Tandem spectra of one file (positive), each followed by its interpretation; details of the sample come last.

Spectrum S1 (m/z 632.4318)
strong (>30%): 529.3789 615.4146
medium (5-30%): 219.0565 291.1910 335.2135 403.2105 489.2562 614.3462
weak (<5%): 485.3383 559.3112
Best ion formula, uncertain: C33H62NO10+. A better scan would help confirm this. RT = 16.1 min

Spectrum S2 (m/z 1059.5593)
strong (>30%): 103.0382 [C4H7O3+] 389.2648 [C24H37O4+]
medium (5-30%): 95.0848 [C7H11+] 157.0480 [C7H9O4+] 171.1154 203.1774 [C15H23+] 225.1109 [C12H17O4+] 269.2237 [C20H29+] 330.2733 388.2912
Ion C52H89N2O16P2+, likely [2M+H]+ of C26H44NO8P; structure open. Class: Glycerophospholipids. This ion alone may not settle the call. RT = 16.2 min

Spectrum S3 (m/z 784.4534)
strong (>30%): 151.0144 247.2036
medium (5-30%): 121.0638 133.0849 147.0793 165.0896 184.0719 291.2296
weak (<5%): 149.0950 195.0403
By mass alone: 133.0849 C6H13O3+, 121.0638 C8H9O+. RT = 16.2 min

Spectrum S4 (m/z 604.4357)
strong (>30%): 103.0383 [C4H7O3+] 133.0849 165.0897 [C10H13O2+] 305.2451 [C20H33O2+]
medium (5-30%): 121.0639 [C8H9O+] 177.1108 209.1157 [C12H17O3+] 247.2038 [C17H27O+] 261.2193 [C18H29O+] 291.2297 [C19H31O2+]
Ion C32H62NO9+, likely [M+NH4]+ of C32H58O9; structure open. RT = 16.2 min.
Ranked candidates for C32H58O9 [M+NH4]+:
- 12% CCCCCCCCCCc1ccc(OCCOCCOCCOCCOCCOCCOCCOCCO)cc1 (in silico)
- 88% something else

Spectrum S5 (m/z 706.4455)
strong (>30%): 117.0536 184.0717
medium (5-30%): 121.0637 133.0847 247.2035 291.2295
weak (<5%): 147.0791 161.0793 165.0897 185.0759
Formula candidates: C39H64NO10+, score 0.74. Under C39H64NO10+: fragments: 291.2295 C19H31O2+, 247.2035 C17H27O+, 165.0897 C10H13O2+, 161.0793 C7H13O4+, 147.0791 C10H11O+, 121.0637 C8H9O+, 117.0536 C5H9O3+. RT = 16.2 min

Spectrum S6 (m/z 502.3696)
strong (>30%): 121.0638 [C8H9O+] 133.0848 165.0896 [C10H13O2+] 247.2035 [C17H27O+] 291.2294 359.2036 [C18H31O7+ (loss of C9H21N)] 361.2704
medium (5-30%): 147.0792 [C10H11O+] 177.1104 209.1154 [C12H17O3+]
Tentatively CCCCCCCCCc1ccc(OCCOCCOCCOCCOCCOCCO)cc1 or a related isomer (C27H48O7, [M+NH4]+). Class: Benzene and substituted derivatives. RT = 16.3 min.
Ranked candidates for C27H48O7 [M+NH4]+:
- 37% CCCCCCCCCc1ccc(OCCOCCOCCOCCOCCOCCO)cc1
- 29% CCCCCCC(C)(C)c1ccc(OCCOCCOCCOCCOCCOCCO)cc1
- 4% CCC(C)CCC(CC)c1ccc(OCCOCCOCCOCCOCCOCCO)cc1
- 30% something else

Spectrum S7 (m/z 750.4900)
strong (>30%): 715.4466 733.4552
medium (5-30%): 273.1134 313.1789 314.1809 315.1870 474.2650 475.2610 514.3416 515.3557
Best ion formula, uncertain: C38H72NO13+. A better scan would help confirm this. RT = 16.3 min

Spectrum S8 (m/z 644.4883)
strong (>30%): 133.0848 [C6H13O3+]
medium (5-30%): 117.0900 [C6H13O2+] 131.0692 [C6H11O3+] 177.1106 [C8H17O4+]
weak (<5%): 97.1004 [C7H13+] 99.1160 111.1155 113.1319 221.1374 257.2452 [C16H33O2+]
Tentatively CCCCCCCCCCCCOCCOCCOCCOCCOCCOCCOCCOCCOCCOCCO or a related isomer (C32H66O11, [M+NH4]+). Class: Organooxygen compounds. RT = 16.3 min.
Ranked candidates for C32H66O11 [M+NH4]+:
- 70% CCCCCCCCCCCCOCCOCCOCCOCCOCCOCCOCCOCCOCCOCCO
- 30% something else

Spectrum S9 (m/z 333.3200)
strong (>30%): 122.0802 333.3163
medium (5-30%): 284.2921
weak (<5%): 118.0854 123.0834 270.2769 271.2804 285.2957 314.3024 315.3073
By mass alone: 122.0802 C4H12NO3+, 118.0854 C5H12NO2+. RT = 16.4 min

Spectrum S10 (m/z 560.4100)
strong (>30%): 103.0381 [C4H7O3+] 121.0638 [C8H9O+] 133.0848 165.0895 [C10H13O2+] 305.2448 [C20H33O2+]
medium (5-30%): 177.1105 209.1154 [C12H17O3+] 247.2036 [C17H27O+] 261.2189 [C18H29O+] 291.2295 [C19H31O2+]
Best ion formula, uncertain: C30H58NO8+. RT = 16.4 min.
Ranked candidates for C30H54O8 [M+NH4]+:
- 7% CCCCCCCCCCc1ccc(OCCOCCOCCOCCOCCOCCOCCO)cc1 (in silico)
- 3% CCCCCCCC(C)(C)c1ccc(OCCOCCOCCOCCOCCOCCOCCO)cc1 (in silico)
- 90% something else

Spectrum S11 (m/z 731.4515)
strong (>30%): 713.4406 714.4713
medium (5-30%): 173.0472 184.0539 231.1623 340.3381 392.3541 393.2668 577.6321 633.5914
Best ion formula, uncertain: C38H67O13+. This ion alone may not settle the call. Much of the strong signal is not assigned to this ion. RT = 16.5 min

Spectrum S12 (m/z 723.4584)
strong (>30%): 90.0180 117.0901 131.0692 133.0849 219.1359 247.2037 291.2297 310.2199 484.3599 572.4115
By mass alone: 133.0849 C6H13O3+, 131.0692 C6H11O3+, 117.0901 C6H13O2+. RT = 16.5 min

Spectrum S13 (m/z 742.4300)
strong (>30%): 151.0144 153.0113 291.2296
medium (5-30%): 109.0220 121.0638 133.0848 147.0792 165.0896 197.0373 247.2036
By mass alone: 133.0848 C6H13O3+, 121.0638 C8H9O+. RT = 16.6 min

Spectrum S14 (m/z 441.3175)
strong (>30%): 121.0638 [C8H9O+] 133.0849 165.0896 [C10H13O2+] 247.2036 [C17H27O+ (loss of C8H18O5)] 291.2295 [C19H31O2+ (loss of C6H14O4)]
medium (5-30%): 135.0793 [C9H11O+] 147.0792 [C10H11O+] 209.1155 [C12H17O3+] 315.1777 [C16H27O6+ (loss of C9H18)] 381.2134
Tentatively CCCCCCCCCc1ccc(OCCOCCOCCOCCOCCO)cc1 or a related isomer (C25H44O6, [M+H]+). Class: Phenol ethers. RT = 16.6 min.
Ranked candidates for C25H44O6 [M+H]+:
- 11% CCCCCCCCCc1ccc(OCCOCCOCCOCCOCCO)cc1
- 9% CCCCCCC(C)(C)c1ccc(OCCOCCOCCOCCOCCO)cc1
- 4% CCC(C)CCC(CC)c1ccc(OCCOCCOCCOCCOCCO)cc1
- 76% something else

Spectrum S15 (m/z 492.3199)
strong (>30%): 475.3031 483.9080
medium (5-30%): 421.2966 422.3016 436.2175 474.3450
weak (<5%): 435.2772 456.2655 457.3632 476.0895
Best ion formula, uncertain: C28H47NO4P+. This ion alone may not settle the call. Much of the strong signal is not assigned to this ion. RT = 16.7 min

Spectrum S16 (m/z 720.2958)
strong (>30%): 149.0221 [C8H5O3+] 199.0737 [C13H11O2+] 235.0945 [C13H15O4+] 401.1194 [C21H21O8+] 617.1963 [C34H33O11+ (loss of C5H13NO)] 703.2695 [C39H43O12+ (loss of NH3)]
medium (5-30%): 217.0839 [C13H13O3+] 303.1568 [C18H23O4+] 383.1094 [C21H19O7+] 469.1821 [C26H29O8+]
Best ion formula, uncertain: C39H46NO12+. RT = 16.7 min

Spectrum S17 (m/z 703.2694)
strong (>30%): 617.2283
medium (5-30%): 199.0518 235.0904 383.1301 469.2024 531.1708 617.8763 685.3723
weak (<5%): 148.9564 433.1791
Formula candidates: C37H43ClF3N2O6+, score 0.89. Top candidate: [M+H]+ of C37H42ClF3N2O6. RT = 16.8 min

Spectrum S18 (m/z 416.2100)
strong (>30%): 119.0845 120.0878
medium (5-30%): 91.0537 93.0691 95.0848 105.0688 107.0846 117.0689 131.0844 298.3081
Best ion formula, uncertain: C24H31O6+. What was isolated is the M+1 isotope of that ion. RT = 16.8 min

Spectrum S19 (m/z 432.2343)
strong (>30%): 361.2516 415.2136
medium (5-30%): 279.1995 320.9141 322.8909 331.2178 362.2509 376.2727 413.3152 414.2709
Best ion formula, uncertain: C24H34NO6+. A better scan would help confirm this. RT = 16.9 min

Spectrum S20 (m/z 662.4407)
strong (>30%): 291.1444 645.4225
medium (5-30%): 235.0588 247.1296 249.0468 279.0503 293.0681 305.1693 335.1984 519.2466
The ion is C34H64NO11+. A better scan would help confirm this. RT = 16.9 min

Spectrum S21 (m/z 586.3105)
strong (>30%): 135.0793 [C9H11O+] 191.1051 [C12H15O2+]
medium (5-30%): 133.0638 [C9H9O+] 173.0946 [C12H13O+] 285.1461 [C18H21O3+] 325.1771 [C21H25O3+] 419.2177 [C27H31O4+ (loss of C9H13NO2)] 569.2852 [C36H41O6+ (loss of NH3)]
weak (<5%): 107.0483 267.1357
Tentatively CC(C)(c1ccc(O)cc1)c1ccc(OCC(O)COc2ccc(C(C)(C)c3ccc(OCC4CO4)cc3)cc2)cc1 or a related isomer (C36H40O6, [M+NH4]+). Class: Benzene and substituted derivatives. RT = 17.0 min.
Ranked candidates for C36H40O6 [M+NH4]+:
- 22% CC(C)(c1ccc(O)cc1)c1ccc(OCC(O)COc2ccc(C(C)(C)c3ccc(OCC4CO4)cc3)cc2)cc1
- 22% CC1(C)c2ccc(cc2)OCC(O)COc2ccc(cc2)C(C)(C)c2ccc(cc2)OCC(O)COc2ccc1cc2
- 56% something else

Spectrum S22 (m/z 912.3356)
strong (>30%): 149.0220 [C8H5O3+] 193.0478 [C10H9O4+] 235.0941 [C13H15O4+] 383.1089 [C21H19O7+] 427.1347 [C23H23O8+]
medium (5-30%): 199.0737 [C13H11O2+] 217.0841 [C13H13O3+] 341.0625 [C18H13O7+] 359.0727 [C18H15O8+] 575.1489 [C31H27O11+]
Ion C49H54NO16+, likely [M+NH4]+ of C49H50O16; structure open. RT = 17.1 min

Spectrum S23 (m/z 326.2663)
strong (>30%): 121.0637 [C8H9O+] 165.0896 [C10H13O2+ (loss of C9H23NO)] 183.0998 [C10H15O3+ (loss of C9H21N)] 270.1682
medium (5-30%): 95.0483 [C6H7O+] 135.0790 [C9H11O+ (loss of C10H25NO2)] 136.0825 214.1423 [C11H20NO3+ (loss of C8H16)] 233.0340 269.1652
Best ion formula, uncertain: C19H36NO3+. RT = 17.1 min.
Ranked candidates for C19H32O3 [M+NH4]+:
- 28% 2-[2-(4-nonylphenoxy)ethoxy]ethanol, CCCCCCCCCc1ccc(OCCOCCO)cc1
- 72% something else

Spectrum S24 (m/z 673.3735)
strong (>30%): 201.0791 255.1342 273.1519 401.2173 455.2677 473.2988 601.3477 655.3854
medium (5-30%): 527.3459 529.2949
Best ion formula, uncertain: C34H57O13+. A better scan would help confirm this. Much of the strong signal is not assigned to this ion. RT = 17.2 min

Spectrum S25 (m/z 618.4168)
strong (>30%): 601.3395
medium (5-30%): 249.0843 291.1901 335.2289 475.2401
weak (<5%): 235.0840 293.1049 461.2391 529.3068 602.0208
Best ion formula, uncertain: C32H60NO10+. A better scan would help confirm this. Much of the strong signal is not assigned to this ion. RT = 17.3 min

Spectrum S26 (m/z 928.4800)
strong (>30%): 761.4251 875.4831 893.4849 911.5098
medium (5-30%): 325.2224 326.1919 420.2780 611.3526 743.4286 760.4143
Best ion formula, uncertain: C57H68NO10+. What was isolated is the M+2 isotope of that ion. RT = 17.4 min

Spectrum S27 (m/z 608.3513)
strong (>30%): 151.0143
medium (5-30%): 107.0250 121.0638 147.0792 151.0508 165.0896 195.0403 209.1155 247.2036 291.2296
By mass alone: 121.0638 C8H9O+. Formula candidates: C29H55NO10P+, score 0.46. RT = 17.4 min

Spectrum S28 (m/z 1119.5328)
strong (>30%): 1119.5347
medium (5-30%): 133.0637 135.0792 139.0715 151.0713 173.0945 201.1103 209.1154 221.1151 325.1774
By mass alone: 135.0792 C9H11O+. RT = 17.5 min

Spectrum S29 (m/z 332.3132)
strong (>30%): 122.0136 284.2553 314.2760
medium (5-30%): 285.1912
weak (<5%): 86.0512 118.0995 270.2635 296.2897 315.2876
Best ion formula, uncertain: C19H42NO3+. This ion alone may not settle the call. RT = 17.7 min

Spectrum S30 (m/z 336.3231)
strong (>30%): 301.2864 [C22H37+ (loss of H2O + NH3)] 319.2971 [C22H39O+ (loss of NH3)] 336.3234 [C22H42NO+ precursor]
medium (5-30%): 95.0849 [C7H11+] 97.1005 [C7H13+] 109.1003 [C8H13+] 114.0905 [C6H12NO+] 121.1002 [C9H13+] 123.1159 [C9H15+] 135.1157 [C10H15+]
A weak lead: FA 22:2 amide, C22H41NO, [M+H]+. RT = 17.7 min

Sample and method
Organism or sample type: Homo sapiens
MS platform: LTQ Orbitrap Velos
Preparation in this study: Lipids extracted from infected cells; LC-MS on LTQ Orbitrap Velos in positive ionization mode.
This injection: time: 24 h post-infection; dose: MOI 5; strain: 2B4; treatment: icSARS-CoV delta ORF6 mutant infection; method: lipidomics, positive ionization, LTQ Orbitrap Velos; material: cells
Study: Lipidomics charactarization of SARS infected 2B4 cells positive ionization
